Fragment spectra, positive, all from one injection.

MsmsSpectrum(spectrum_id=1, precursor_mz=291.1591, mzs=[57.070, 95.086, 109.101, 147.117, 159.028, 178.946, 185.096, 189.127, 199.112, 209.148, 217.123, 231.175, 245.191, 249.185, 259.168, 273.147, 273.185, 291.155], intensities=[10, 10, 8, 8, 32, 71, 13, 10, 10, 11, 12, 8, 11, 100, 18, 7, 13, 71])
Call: Tentative composition C17H23O4+. Retention 1129 s.

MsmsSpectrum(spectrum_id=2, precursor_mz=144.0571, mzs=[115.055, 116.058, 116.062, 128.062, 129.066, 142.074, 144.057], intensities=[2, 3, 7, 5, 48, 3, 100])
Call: Losses from the precursor: CO to 116.062. Fragments with one fitting formula: 115.055 C9H7+. Retention 1127 s.

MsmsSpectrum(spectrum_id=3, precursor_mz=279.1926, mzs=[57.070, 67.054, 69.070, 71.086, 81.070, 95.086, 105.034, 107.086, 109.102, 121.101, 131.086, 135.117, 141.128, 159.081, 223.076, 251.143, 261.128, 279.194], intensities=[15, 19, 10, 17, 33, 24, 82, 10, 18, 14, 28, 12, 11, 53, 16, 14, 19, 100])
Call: Fragments with one fitting formula: 141.128 C9H17O+, 109.102 C8H13+, 95.086 C7H11+, 81.070 C6H9+, 71.086 C5H11+, 69.070 C5H9+, 67.054 C5H7+, 57.070 C4H9+. Retention 1137 s.

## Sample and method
Instrument: Q Exactive HF
Study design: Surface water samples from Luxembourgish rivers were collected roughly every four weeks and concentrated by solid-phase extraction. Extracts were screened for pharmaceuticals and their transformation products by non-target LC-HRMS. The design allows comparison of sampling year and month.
Material: river surface water
Extract: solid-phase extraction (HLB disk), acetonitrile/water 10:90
Method: LC-HRMS Q Exactive HF, positive mode
Setting: river, Luxembourg monitoring
Project: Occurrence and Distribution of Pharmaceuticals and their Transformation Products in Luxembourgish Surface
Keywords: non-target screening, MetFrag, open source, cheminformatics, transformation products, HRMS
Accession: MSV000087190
